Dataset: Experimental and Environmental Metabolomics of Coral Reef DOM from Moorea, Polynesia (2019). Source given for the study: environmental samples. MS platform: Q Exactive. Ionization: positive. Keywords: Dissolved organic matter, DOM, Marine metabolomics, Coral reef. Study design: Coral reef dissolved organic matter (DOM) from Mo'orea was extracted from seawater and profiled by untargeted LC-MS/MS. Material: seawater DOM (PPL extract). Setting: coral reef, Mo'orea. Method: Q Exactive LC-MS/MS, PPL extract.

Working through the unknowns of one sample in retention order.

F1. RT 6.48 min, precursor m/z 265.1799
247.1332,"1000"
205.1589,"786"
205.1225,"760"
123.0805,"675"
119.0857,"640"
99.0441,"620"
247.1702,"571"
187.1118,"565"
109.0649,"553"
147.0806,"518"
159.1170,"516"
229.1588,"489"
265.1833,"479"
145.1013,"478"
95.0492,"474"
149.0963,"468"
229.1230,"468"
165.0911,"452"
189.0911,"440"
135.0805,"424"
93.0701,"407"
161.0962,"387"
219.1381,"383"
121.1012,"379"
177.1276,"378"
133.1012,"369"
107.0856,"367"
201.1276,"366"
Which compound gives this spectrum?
The ion is C16H25O3+. Confidence 1.00.
Peak formulas, by exact mass: 247.1702 C16H23O2+ (loss of H2O); 229.1588 C16H21O+ (loss of 2 H2O); 219.1381 C14H19O2+ (loss of C2H6O); 205.1589 C14H21O+ (loss of C2H4O2); 205.1225 C13H17O2+ (loss of C3H8O); 201.1276 C14H17O+ (loss of C2H8O2); 187.1118 C13H15O+ (loss of C3H10O2); 177.1276 C12H17O+ (loss of C4H8O2); 165.0911 C10H13O2+; 161.0962 C11H13O+; 159.1170 C12H15+; 149.0963 C10H13O+; 147.0806 C10H11O+; 145.1013 C11H13+; 135.0805 C9H11O+; 133.1012 C10H13+; 123.0805 C8H11O+; 119.0857 C9H11+; 109.0649 C7H9O+; 107.0856 C8H11+; 99.0441 C5H7O2+; 95.0492 C6H7O+; 93.0701 C7H9+

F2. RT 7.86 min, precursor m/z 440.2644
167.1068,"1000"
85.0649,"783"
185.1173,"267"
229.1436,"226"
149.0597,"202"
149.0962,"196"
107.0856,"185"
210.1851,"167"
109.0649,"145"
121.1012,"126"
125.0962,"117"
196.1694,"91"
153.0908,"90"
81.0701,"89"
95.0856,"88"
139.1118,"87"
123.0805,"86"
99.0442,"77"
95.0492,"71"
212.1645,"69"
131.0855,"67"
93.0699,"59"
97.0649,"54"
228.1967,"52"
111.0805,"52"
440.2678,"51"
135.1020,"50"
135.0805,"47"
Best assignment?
C23H38NO7+; most likely C23H34O7 as [M+NH4]+. No structure assigned. Confidence 0.85.
Peak formulas, by exact mass: 440.2678 C23H38NO7+ (precursor); 229.1436 C12H21O4+; 228.1967 C13H26NO2+; 212.1645 C12H22NO2+; 210.1851 C13H24NO+; 196.1694 C12H22NO+; 185.1173 C10H17O3+; 167.1068 C10H15O2+; 153.0908 C9H13O2+; 149.0962 C10H13O+; 149.0597 C9H9O2+; 139.1118 C9H15O+; 135.1020 C6H15O3+; 135.0805 C9H11O+; 131.0855 C10H11+; 125.0962 C8H13O+; 123.0805 C8H11O+; 111.0805 C7H11O+; 109.0649 C7H9O+; 107.0856 C8H11+; 99.0442 C5H7O2+; 97.0649 C6H9O+; 95.0856 C7H11+; 95.0492 C6H7O+; 93.0699 C7H9+; 85.0649 C5H9O+; 81.0701 C6H9+

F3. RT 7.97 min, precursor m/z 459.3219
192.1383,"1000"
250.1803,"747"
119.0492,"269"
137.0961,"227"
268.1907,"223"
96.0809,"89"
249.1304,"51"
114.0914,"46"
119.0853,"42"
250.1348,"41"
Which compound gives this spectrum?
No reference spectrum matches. Candidate ion formulas, none certain: C27H43N2O4+ (89% of fragment height). The first would be C27H42N2O4 as [M+H]+. Assuming C27H43N2O4+: assigned ions: 268.1907 C15H26NO3+, 250.1803 C15H24NO2+, 192.1383 C12H18NO+, 137.0961 C9H13O+, 119.0853 C9H11+, 119.0492 C8H7O+, 114.0914 C6H12NO+, 96.0809 C6H10N+.

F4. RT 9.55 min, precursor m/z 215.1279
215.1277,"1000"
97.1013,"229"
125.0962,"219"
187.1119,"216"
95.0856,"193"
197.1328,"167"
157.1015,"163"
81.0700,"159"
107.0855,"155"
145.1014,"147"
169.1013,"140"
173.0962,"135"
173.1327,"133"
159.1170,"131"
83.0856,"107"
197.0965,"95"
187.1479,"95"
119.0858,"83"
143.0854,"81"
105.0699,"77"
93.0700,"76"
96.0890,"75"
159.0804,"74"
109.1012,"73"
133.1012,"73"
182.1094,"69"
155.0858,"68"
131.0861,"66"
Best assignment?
Ion formula probably C11H19O4+. Confidence 0.78.
Peak formulas, by exact mass: 215.1277 C11H19O4+ (precursor); 143.0854 C11H11+ (loss of H8O4); 133.1012 C10H13+ (loss of CH6O4); 131.0861 C10H11+ (loss of CH8O4); 125.0962 C8H13O+ (loss of C3H6O3); 119.0858 C9H11+ (loss of C2H8O4); 109.1012 C8H13+; 107.0855 C8H11+; 105.0699 C8H9+; 97.1013 C7H13+; 95.0856 C7H11+; 93.0700 C7H9+; 83.0856 C6H11+; 81.0700 C6H9+

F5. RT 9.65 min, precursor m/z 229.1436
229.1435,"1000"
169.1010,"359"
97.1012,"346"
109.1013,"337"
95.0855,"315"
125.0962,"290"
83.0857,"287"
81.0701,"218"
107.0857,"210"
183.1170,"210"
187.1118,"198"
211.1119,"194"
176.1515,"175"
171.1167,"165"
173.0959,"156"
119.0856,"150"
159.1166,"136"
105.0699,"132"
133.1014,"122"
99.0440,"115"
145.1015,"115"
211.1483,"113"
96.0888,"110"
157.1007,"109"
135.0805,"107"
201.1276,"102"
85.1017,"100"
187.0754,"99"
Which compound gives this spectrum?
Ion formula probably C12H21O4+. Confidence 0.88.
Peak formulas, by exact mass: 229.1435 C12H21O4+ (precursor); 157.1007 C12H13+ (loss of H8O4); 145.1015 C11H13+ (loss of CH8O4); 135.0805 C9H11O+ (loss of C3H10O3); 133.1014 C10H13+ (loss of C2H8O4); 125.0962 C8H13O+; 119.0856 C9H11+; 109.1013 C8H13+; 107.0857 C8H11+; 105.0699 C8H9+; 99.0440 C5H7O2+; 97.1012 C7H13+; 95.0855 C7H11+; 85.1017 C6H13+; 83.0857 C6H11+; 81.0701 C6H9+

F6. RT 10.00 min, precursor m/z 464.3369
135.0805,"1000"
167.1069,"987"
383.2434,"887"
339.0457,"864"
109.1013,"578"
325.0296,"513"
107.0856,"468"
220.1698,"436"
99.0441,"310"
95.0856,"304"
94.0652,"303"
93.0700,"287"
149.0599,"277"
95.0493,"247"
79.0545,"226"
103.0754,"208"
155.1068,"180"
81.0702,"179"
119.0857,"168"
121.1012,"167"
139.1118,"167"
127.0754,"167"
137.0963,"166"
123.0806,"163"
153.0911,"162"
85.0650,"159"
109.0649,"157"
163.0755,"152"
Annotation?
Ion formula probably C27H46NO5+. This scan alone may not settle the call. Confidence 0.86.
Peak formulas, by exact mass: 220.1698 C14H22NO+; 167.1069 C10H15O2+; 163.0755 C10H11O2+; 155.1068 C9H15O2+; 153.0911 C9H13O2+; 149.0599 C9H9O2+; 139.1118 C9H15O+; 137.0963 C9H13O+; 135.0805 C9H11O+; 127.0754 C7H11O2+; 123.0806 C8H11O+; 119.0857 C9H11+; 109.1013 C8H13+; 109.0649 C7H9O+; 107.0856 C8H11+; 103.0754 C5H11O2+; 99.0441 C5H7O2+; 95.0856 C7H11+; 95.0493 C6H7O+; 94.0652 C6H8N+; 93.0700 C7H9+; 85.0650 C5H9O+; 81.0702 C6H9+; 79.0545 C6H7+

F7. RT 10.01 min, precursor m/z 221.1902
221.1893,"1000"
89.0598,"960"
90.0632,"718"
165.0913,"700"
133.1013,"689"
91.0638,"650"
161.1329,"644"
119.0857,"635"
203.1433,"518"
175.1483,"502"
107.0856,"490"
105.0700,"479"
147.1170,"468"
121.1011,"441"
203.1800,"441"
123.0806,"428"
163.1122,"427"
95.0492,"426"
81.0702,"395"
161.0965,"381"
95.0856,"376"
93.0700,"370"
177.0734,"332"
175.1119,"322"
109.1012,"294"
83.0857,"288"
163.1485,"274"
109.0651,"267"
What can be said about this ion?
The ion is C15H25O+. Confidence 1.00.
Peak formulas, by exact mass: 221.1893 C15H25O+ (precursor); 203.1800 C15H23+ (loss of H2O); 175.1483 C13H19+ (loss of C2H6O); 163.1485 C12H19+ (loss of C3H6O); 163.1122 C11H15O+ (loss of C4H10); 161.1329 C12H17+ (loss of C3H8O); 147.1170 C11H15+ (loss of C4H10O); 133.1013 C10H13+ (loss of C5H12O); 123.0806 C8H11O+ (loss of C7H14); 119.0857 C9H11+; 109.1012 C8H13+; 109.0651 C7H9O+; 107.0856 C8H11+; 105.0700 C8H9+; 95.0856 C7H11+; 95.0492 C6H7O+; 93.0700 C7H9+; 83.0857 C6H11+; 81.0702 C6H9+

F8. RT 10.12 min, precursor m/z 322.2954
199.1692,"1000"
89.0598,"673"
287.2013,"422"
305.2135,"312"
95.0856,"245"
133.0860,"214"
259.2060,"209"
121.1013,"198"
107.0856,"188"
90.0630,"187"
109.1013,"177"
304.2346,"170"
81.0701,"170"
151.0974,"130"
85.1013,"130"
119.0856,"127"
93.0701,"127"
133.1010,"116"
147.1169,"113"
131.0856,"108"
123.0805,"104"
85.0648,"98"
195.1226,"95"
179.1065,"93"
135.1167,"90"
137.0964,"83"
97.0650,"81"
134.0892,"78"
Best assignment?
Ion formula probably C17H40NO4+. Confidence 0.53.
Peak formulas, by exact mass: 151.0974 C6H15O4+; 147.1169 C11H15+; 137.0964 C9H13O+; 135.1167 C10H15+; 133.1010 C10H13+; 123.0805 C8H11O+; 119.0856 C9H11+; 109.1013 C8H13+; 107.0856 C8H11+; 97.0650 C6H9O+; 95.0856 C7H11+; 93.0701 C7H9+; 85.1013 C6H13+; 85.0648 C5H9O+; 81.0701 C6H9+
Structure candidates for C17H36O4 [M+NH4]+, most likely first: 2-[2-(2-undecoxyethoxy)ethoxy]ethanol, CCCCCCCCCCCOCCOCCOCCO, p=17%; none of these, p=83%

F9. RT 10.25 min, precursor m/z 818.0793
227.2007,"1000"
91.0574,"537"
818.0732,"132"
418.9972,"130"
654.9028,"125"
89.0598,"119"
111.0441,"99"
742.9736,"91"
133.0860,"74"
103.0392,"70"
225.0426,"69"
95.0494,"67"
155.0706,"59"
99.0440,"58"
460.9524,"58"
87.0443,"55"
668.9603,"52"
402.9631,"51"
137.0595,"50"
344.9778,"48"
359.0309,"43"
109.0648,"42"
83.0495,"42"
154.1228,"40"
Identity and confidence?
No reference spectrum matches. No confident formula. Fragments with one fitting formula: 155.0706 C8H11O3+, 133.0860 C6H13O3+, 111.0441 C6H7O2+, 103.0392 C4H7O3+, 99.0440 C5H7O2+, 95.0494 C6H7O+, 89.0598 C4H9O2+, 87.0443 C4H7O2+.

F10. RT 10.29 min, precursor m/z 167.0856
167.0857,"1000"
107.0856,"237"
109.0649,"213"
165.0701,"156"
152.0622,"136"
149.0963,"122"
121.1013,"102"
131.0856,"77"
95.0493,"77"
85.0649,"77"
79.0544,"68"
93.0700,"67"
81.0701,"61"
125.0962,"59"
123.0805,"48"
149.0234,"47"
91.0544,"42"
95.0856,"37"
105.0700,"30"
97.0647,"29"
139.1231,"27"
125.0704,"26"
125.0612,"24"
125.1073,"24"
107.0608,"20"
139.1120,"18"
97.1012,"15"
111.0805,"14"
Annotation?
Ion formula probably C13H11+.

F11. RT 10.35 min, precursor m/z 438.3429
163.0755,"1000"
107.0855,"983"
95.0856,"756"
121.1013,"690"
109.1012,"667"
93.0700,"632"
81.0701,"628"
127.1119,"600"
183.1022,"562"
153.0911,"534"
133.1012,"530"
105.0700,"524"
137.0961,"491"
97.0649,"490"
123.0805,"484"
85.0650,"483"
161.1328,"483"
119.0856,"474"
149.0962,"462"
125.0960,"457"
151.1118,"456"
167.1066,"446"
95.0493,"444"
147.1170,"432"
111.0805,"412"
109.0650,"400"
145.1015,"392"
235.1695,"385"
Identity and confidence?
Ion formula probably C22H48NO7+. Another ion of the same compound would help confirm this. Confidence 0.89.
Peak formulas, by exact mass: 235.1695 C15H23O2+; 183.1022 C10H15O3+; 167.1066 C10H15O2+; 163.0755 C10H11O2+; 161.1328 C12H17+; 153.0911 C9H13O2+; 151.1118 C10H15O+; 149.0962 C10H13O+; 147.1170 C11H15+; 145.1015 C11H13+; 137.0961 C9H13O+; 133.1012 C10H13+; 127.1119 C8H15O+; 125.0960 C8H13O+; 123.0805 C8H11O+; 119.0856 C9H11+; 111.0805 C7H11O+; 109.1012 C8H13+; 109.0650 C7H9O+; 107.0855 C8H11+; 105.0700 C8H9+; 97.0649 C6H9O+; 95.0856 C7H11+; 95.0493 C6H7O+; 93.0700 C7H9+; 85.0650 C5H9O+; 81.0701 C6H9+

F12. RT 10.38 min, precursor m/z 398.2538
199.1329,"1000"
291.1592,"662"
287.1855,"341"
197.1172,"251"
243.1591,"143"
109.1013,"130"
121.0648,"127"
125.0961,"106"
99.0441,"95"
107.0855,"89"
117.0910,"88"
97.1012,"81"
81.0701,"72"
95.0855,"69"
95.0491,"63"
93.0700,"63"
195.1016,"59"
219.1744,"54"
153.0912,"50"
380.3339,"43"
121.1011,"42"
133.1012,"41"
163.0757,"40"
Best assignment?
C21H36NO6+; most likely C21H32O6 as [M+NH4]+. No structure assigned. Confidence 0.83.
Peak formulas, by exact mass: 287.1855 C15H27O5+; 243.1591 C13H23O4+; 219.1744 C15H23O+; 199.1329 C11H19O3+; 197.1172 C11H17O3+; 195.1016 C11H15O3+; 163.0757 C10H11O2+; 153.0912 C9H13O2+; 133.1012 C10H13+; 125.0961 C8H13O+; 121.0648 C8H9O+; 117.0910 C6H13O2+; 109.1013 C8H13+; 107.0855 C8H11+; 99.0441 C5H7O2+; 97.1012 C7H13+; 95.0855 C7H11+; 95.0491 C6H7O+; 93.0700 C7H9+; 81.0701 C6H9+

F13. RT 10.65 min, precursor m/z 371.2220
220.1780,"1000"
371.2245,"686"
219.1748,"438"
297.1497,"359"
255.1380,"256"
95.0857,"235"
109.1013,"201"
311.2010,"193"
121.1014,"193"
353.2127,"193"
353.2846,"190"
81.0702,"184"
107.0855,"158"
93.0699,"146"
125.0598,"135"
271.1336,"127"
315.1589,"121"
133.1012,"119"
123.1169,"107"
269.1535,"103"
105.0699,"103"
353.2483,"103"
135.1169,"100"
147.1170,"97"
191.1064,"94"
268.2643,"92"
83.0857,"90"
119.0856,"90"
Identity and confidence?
Ion formula probably C23H31O4+. Confidence 0.84.
Peak formulas, by exact mass: 371.2245 C23H31O4+ (precursor); 315.1589 C19H23O4+ (loss of C4H8); 311.2010 C21H27O2+ (loss of C2H4O2); 297.1497 C19H21O3+ (loss of C4H10O); 271.1336 C17H19O3+; 269.1535 C18H21O2+; 255.1380 C17H19O2+; 219.1748 C15H23O+; 191.1064 C12H15O2+; 147.1170 C11H15+; 135.1169 C10H15+; 133.1012 C10H13+; 125.0598 C7H9O2+; 123.1169 C9H15+; 119.0856 C9H11+; 109.1013 C8H13+; 107.0855 C8H11+; 105.0699 C8H9+; 95.0857 C7H11+; 93.0699 C7H9+; 83.0857 C6H11+; 81.0702 C6H9+

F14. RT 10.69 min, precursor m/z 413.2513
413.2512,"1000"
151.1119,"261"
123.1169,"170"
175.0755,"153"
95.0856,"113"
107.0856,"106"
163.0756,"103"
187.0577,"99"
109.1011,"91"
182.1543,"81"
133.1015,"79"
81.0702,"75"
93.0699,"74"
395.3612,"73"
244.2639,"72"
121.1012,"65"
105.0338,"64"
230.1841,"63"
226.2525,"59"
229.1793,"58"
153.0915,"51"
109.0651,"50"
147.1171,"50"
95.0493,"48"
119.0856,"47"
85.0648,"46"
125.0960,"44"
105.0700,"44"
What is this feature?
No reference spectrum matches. No confident formula. Fragments with one fitting formula: 153.0915 C9H13O2+, 151.1119 C10H15O+, 147.1171 C11H15+, 133.1015 C10H13+, 125.0960 C8H13O+, 123.1169 C9H15+, 119.0856 C9H11+, 109.1011 C8H13+, 109.0651 C7H9O+, 107.0856 C8H11+, 105.0700 C8H9+, 95.0856 C7H11+, 95.0493 C6H7O+, 93.0699 C7H9+, 85.0648 C5H9O+, 81.0702 C6H9+.

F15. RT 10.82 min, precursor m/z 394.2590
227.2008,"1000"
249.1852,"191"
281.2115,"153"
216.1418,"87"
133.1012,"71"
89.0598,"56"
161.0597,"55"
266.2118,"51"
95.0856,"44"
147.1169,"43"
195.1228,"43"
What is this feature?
The ion is C22H36NO5+. This scan alone may not settle the call. Confidence 0.95.
Peak formulas, by exact mass: 281.2115 C17H29O3+; 266.2118 C16H28NO2+; 249.1852 C16H25O2+; 227.2008 C14H27O2+; 195.1228 C8H19O5+; 161.0597 C10H9O2+; 147.1169 C11H15+; 133.1012 C10H13+; 95.0856 C7H11+

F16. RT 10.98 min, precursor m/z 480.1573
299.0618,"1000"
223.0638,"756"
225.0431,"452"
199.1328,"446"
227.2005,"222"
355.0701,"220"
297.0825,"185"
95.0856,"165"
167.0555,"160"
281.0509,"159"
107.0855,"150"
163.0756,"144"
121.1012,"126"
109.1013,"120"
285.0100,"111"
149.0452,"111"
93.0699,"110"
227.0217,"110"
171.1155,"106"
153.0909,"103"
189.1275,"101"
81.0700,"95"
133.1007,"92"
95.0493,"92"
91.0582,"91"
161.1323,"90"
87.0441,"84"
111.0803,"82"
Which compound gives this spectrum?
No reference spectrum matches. No confident formula. Fragments with one fitting formula: 161.1323 C12H17+, 111.0803 C7H11O+, 109.1013 C8H13+, 107.0855 C8H11+, 95.0856 C7H11+, 95.0493 C6H7O+, 93.0699 C7H9+, 87.0441 C4H7O2+, 81.0700 C6H9+.

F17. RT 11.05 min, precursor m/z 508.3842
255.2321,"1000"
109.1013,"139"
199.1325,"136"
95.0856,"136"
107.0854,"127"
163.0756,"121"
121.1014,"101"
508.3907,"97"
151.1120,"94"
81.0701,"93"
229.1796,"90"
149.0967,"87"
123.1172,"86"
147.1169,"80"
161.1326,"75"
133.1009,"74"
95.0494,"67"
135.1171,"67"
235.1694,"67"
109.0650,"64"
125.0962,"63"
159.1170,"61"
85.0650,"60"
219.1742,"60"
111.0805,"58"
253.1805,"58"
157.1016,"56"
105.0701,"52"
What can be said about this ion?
Ion formula probably C26H54NO8+. Confidence 0.56.
Peak formulas, by exact mass: 508.3907 C26H54NO8+ (precursor); 255.2321 C16H31O2+; 253.1805 C15H25O3+; 235.1694 C15H23O2+; 229.1796 C13H25O3+; 219.1742 C15H23O+; 199.1325 C11H19O3+; 163.0756 C10H11O2+; 161.1326 C12H17+; 159.1170 C12H15+; 157.1016 C12H13+; 151.1120 C10H15O+; 149.0967 C10H13O+; 147.1169 C11H15+; 135.1171 C10H15+; 133.1009 C10H13+; 125.0962 C8H13O+; 123.1172 C9H15+; 111.0805 C7H11O+; 109.1013 C8H13+; 109.0650 C7H9O+; 107.0854 C8H11+; 105.0701 C8H9+; 95.0856 C7H11+; 95.0494 C6H7O+; 85.0650 C5H9O+; 81.0701 C6H9+

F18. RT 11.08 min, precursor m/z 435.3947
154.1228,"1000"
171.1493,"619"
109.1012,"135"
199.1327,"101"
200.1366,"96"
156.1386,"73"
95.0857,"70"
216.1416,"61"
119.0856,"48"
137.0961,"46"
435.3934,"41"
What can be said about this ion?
Ion formula probably C27H51N2O2+. Confidence 0.65.
Peak formulas, by exact mass: 435.3934 C27H51N2O2+ (precursor); 171.1493 C9H19N2O+; 156.1386 C9H18NO+; 154.1228 C9H16NO+; 137.0961 C9H13O+; 119.0856 C9H11+; 109.1012 C8H13+; 95.0857 C7H11+

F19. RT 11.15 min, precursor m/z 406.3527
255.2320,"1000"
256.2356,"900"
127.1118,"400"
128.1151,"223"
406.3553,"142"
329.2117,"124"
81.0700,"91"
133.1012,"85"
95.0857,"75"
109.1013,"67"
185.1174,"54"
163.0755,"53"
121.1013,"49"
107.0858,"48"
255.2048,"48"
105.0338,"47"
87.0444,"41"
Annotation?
Ion formula probably C22H48NO5+. Another ion of the same compound would help confirm this. Some main peaks are unassigned, so the spectrum may be mixed.
